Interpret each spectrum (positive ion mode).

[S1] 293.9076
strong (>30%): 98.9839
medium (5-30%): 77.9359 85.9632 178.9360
Reads as inorganic or metal-containing ion. Observed at 751 s. Energy setting: 35.

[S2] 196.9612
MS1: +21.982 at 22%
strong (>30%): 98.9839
Reads as inorganic or metal-containing ion. This scan alone may not settle the call. Observed at 753 s. Energy setting: 35.

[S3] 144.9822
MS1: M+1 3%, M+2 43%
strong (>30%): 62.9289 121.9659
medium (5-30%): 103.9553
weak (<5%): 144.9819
Reads as inorganic or metal-containing ion. Observed at 751 s. Energy setting: 35.

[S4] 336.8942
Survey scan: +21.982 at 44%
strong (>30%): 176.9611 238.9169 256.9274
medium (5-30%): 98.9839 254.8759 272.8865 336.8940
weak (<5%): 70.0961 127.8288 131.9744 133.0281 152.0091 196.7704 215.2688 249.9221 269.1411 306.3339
Reads as inorganic or metal-containing ion. Observed at 747 s. Energy setting: 35.

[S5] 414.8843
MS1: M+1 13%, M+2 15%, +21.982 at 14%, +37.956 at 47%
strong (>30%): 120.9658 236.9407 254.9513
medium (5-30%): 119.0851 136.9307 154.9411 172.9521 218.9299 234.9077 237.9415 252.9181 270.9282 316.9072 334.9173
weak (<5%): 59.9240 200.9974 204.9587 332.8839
Reads as inorganic or metal-containing ion. Observed at 751 s. Energy setting: 35.

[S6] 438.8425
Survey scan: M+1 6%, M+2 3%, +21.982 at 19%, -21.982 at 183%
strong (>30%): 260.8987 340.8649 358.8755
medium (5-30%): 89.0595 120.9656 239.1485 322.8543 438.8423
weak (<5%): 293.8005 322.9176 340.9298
Reads as inorganic or metal-containing ion. Observed at 751 s. Energy setting: 35.

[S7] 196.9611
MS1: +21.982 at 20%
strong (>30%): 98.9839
Reads as inorganic or metal-containing ion. This scan alone may not settle the call. Observed at 748 s. Energy setting: 35.

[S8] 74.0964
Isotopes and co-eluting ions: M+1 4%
strong (>30%): 74.0962 [C4H12N+ precursor]
medium (5-30%): 46.0650 [C2H8N+]
weak (<5%): 42.0338 44.0493 [C2H6N+] 44.6101 49.4018 51.4212 56.0494 57.5958
Ion formula C4H12N+; adduct and structure open. Class: Organonitrogen compounds. Possibly formed in the source. Observed at 754 s. Energy setting: 35.

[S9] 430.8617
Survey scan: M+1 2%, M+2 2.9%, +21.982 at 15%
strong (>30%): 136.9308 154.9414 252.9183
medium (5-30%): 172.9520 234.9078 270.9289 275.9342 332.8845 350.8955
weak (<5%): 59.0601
Reads as inorganic or metal-containing ion. Observed at 752 s. Energy setting: 35.

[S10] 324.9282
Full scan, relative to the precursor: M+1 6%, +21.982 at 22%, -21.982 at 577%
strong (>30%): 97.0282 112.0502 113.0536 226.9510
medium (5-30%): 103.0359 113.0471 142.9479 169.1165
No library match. No formula scored well. Mass differences fit H3PO4 to 226.9510. By mass alone: 112.0502 C4H6N3O+, 97.0282 C5H5O2+. Observed at 755 s. Energy setting: 35.

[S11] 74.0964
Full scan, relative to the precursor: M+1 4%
strong (>30%): 74.0962 [C4H12N+ precursor]
medium (5-30%): 46.0650 [C2H8N+]
weak (<5%): 42.0338 44.0987 49.1330 49.8864 50.7248 50.7260 53.3655 53.4827 56.0493 62.7726 64.4073 71.5729
Ion formula C4H12N+; adduct and structure open. Class: Organonitrogen compounds. Possibly formed in the source. Observed at 749 s. Energy setting: 35.

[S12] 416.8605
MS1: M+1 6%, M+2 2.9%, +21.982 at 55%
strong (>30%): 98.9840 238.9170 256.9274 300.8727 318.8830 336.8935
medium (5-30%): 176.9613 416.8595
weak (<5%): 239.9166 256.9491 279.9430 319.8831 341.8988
Reads as inorganic or metal-containing ion. Observed at 752 s. Energy setting: 35.

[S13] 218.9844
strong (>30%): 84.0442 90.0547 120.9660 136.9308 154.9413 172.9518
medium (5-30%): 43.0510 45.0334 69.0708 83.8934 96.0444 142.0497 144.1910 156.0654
Reads as inorganic or metal-containing ion. Observed at 753 s. Energy setting: 35.

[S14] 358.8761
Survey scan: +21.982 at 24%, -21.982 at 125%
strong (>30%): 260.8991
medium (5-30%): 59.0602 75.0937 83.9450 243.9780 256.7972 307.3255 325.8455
Reads as inorganic or metal-containing ion. Observed at 755 s. Energy setting: 35.

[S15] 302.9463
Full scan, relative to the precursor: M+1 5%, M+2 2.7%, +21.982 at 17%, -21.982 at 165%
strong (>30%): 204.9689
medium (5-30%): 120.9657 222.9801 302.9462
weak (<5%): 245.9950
Likely salt cluster ion: C3H7O10PNa3+. This scan alone may not settle the call. Observed at 754 s. Energy setting: 35.

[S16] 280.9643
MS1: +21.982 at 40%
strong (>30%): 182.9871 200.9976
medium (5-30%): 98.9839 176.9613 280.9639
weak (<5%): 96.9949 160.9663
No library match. Formula candidates: C4H11O8P2S+, score 0.20. Mass differences fit HPO3 to 200.9976, H3PO4 to 182.9871. Observed at 751 s. Energy setting: 35.

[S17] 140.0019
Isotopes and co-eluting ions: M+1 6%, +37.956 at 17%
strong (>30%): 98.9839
Reads as inorganic or metal-containing ion. This scan alone may not settle the call. Observed at 748 s. Energy setting: 35.

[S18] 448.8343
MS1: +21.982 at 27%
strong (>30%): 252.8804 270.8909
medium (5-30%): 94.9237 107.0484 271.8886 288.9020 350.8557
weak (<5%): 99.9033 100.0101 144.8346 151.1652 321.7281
Reads as inorganic or metal-containing ion. Observed at 749 s. Energy setting: 35.

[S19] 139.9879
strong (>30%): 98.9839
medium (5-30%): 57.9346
Reads as inorganic or metal-containing ion. The spectrum may be mixed. Observed at 754 s. Energy setting: 35.

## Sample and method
Organism or sample type: Homo sapiens
Mass spectrometer: Thermo Orbitrap Fusion Lumos Tribrid
Method: HILIC positive mode
Material: CAR-T cells
Health: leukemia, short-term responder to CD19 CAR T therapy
Treatment: untreated control
This injection: outcome: Short term responders
Study: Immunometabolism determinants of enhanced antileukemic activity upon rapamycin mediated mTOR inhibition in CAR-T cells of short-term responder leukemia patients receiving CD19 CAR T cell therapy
